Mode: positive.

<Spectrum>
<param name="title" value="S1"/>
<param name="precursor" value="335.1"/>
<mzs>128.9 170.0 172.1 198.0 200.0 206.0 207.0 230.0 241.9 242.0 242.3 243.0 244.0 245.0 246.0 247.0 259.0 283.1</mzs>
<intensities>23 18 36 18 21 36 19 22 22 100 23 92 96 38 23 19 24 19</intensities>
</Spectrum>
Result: Best structure, with high confidence: Chloroethylclonidine, CN(CCCl)Cc1cc(Cl)c(NC2=NCCN2)c(Cl)c1 (C13H17Cl3N4, [M+H]+). RT = 0.7 min

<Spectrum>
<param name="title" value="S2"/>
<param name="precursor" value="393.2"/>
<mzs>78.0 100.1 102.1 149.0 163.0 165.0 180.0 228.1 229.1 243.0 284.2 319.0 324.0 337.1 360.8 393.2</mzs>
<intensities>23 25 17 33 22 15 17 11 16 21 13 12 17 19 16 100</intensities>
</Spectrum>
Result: Tentative composition C23H26FN4O+. Another ion of the same compound would help confirm this. RT = 3.0 min

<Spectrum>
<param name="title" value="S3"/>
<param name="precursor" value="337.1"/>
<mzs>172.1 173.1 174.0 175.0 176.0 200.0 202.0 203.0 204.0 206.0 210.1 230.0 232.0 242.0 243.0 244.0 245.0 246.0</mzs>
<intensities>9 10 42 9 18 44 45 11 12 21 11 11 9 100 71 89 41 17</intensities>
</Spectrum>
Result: Tentatively Chloroethylclonidine, CN(CCCl)Cc1cc(Cl)c(NC2=NCCN2)c(Cl)c1 (C13H17Cl3N4, [M+H]+). What was isolated is the M+2 isotope of that ion. RT = 0.7 min

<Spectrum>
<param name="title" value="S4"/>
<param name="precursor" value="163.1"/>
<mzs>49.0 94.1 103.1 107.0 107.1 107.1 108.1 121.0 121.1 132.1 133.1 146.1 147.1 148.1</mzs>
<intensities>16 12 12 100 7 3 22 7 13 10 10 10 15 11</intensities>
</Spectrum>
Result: Tentative composition C11H15O+. RT = 6.2 min

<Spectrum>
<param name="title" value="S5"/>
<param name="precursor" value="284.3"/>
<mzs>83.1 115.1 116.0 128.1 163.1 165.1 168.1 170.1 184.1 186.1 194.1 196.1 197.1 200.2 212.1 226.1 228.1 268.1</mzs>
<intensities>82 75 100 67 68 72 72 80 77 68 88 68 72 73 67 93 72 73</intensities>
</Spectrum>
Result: Tentative composition C18H38NO+. RT = 8.3 min

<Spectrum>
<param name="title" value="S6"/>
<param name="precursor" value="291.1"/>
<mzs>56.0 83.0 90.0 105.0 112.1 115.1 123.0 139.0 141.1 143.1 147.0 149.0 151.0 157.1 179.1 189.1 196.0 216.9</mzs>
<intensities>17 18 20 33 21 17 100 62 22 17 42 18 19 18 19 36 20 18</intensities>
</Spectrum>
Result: [M+H]+ of C15H14O6; a weak lead is epicatechin, Oc1cc(O)c2c(c1)OC(c1ccc(O)c(O)c1)C(O)C2 or something close to it. RT = 3.0 min

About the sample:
MS platform: maXis
Study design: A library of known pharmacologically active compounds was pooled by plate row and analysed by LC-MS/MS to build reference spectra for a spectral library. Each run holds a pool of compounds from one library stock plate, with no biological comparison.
Dose: 10 µM
Extract: methanol
Run type: standard
Title: NIH Pharmacologically Active Library
